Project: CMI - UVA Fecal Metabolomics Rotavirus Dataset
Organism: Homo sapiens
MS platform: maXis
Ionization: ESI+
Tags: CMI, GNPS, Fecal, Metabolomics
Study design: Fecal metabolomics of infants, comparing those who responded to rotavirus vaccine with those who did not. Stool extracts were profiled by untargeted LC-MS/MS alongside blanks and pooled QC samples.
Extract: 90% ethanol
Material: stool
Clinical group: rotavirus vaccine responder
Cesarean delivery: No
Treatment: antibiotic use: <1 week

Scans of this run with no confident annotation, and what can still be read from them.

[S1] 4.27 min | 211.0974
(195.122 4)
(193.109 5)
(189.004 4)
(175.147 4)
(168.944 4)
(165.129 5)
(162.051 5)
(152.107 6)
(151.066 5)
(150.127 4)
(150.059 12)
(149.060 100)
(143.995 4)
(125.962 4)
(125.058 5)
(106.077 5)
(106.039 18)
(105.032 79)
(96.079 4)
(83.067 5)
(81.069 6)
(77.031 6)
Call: The ion is C11H15O4+. This scan alone may not settle the call.

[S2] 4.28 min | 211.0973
(211.100 6)
(205.037 5)
(187.031 6)
(182.082 4)
(175.026 4)
(171.067 4)
(165.121 4)
(163.081 5)
(151.042 4)
(150.107 4)
(150.064 10)
(149.059 100) [C9H9O2+ (loss of C2H6O2)]
(140.112 4)
(140.077 4)
(136.118 4)
(133.032 5)
(129.072 4)
(125.099 6)
(122.971 4)
(114.092 4)
(108.084 4)
(105.033 52) [C7H5O+ benzoyl]
Call: [M+H]+ of C11H14O4, probably 2-(2-Hydroxyethoxy)ethyl benzoate, O=C(OCCOCCO)c1ccccc1. Class: Benzene and substituted derivatives. This scan alone may not settle the call.
Candidates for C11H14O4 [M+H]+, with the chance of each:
77% 2-(2-Hydroxyethoxy)ethyl benzoate, O=C(OCCOCCO)c1ccccc1
23% something else

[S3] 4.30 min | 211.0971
(193.117 5)
(192.160 2)
(188.110 7)
(184.006 5)
(167.117 7)
(154.073 6)
(150.122 3)
(150.063 38)
(149.060 100) [C9H9O2+ (loss of C2H6O2)]
(149.018 6)
(136.928 5)
(135.119 9)
(133.104 6)
(131.928 3)
(127.112 6) [C8H15O+ (loss of C3O3)]
(110.093 5)
(106.034 4)
(105.034 53) [C7H5O+ benzoyl]
(102.001 5)
(84.959 6)
(80.050 5)
Call: [M+H]+ of C11H14O4, probably 2-(2-Hydroxyethoxy)ethyl benzoate, O=C(OCCOCCO)c1ccccc1. Class: Benzene and substituted derivatives. This scan alone may not settle the call.
Candidates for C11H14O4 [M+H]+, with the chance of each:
77% 2-(2-Hydroxyethoxy)ethyl benzoate, O=C(OCCOCCO)c1ccccc1
23% something else

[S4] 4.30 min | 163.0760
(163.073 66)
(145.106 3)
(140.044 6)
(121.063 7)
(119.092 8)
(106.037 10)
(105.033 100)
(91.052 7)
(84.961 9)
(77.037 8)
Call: Ranked ion formulas (unconfirmed): C10H11O2+ (32% of fragment height). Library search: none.

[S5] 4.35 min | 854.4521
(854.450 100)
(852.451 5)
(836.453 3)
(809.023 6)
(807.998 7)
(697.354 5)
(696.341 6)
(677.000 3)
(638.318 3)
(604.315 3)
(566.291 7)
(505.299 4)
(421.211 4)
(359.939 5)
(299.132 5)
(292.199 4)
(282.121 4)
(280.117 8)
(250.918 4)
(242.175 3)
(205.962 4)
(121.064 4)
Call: The ion is C41H69NNaO16+. This ion alone may not settle the call.

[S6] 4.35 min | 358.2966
(358.296 100) [C20H40NO4+ precursor]
(300.226 3)
(299.225 19)
(294.282 2)
(197.191 5)
(163.075 9) [C10H11O2+]
(144.101 4) [C7H14NO2+]
(130.089 1)
(118.089 1)
(105.070 2)
(105.034 5) [C7H5O+]
(86.033 2)
(85.100 1)
(85.028 51) [C4H5O2+]
(84.081 10) [C5H10N+]
Call: The ion is C20H40NO4+. This scan alone may not settle the call.

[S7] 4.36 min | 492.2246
(489.318 5)
(475.304 4)
(381.107 7)
(345.810 4)
(341.100 4)
(340.149 5)
(326.168 4)
(294.148 4)
(233.082 6)
(223.099 5)
(211.094 8)
(193.087 28) [C11H13O3+]
(165.092 6)
(163.075 23) [C10H11O2+]
(150.064 9)
(149.060 100) [C9H9O2+]
(149.023 9) [C8H5O3+]
(135.118 4)
(117.090 17) [C6H13O2+]
(114.954 4)
(106.035 4)
(105.034 41) [C7H5O+]
Call: C25H34NO9+; most likely C25H30O9 as [M+NH4]+. No structure assigned.

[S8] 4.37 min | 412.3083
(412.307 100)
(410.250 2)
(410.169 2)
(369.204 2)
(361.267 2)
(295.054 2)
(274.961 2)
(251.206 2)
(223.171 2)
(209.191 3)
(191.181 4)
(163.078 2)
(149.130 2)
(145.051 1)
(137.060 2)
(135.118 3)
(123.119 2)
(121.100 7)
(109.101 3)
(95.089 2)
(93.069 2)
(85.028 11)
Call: The ion is C23H42NO5+. This scan alone may not settle the call.
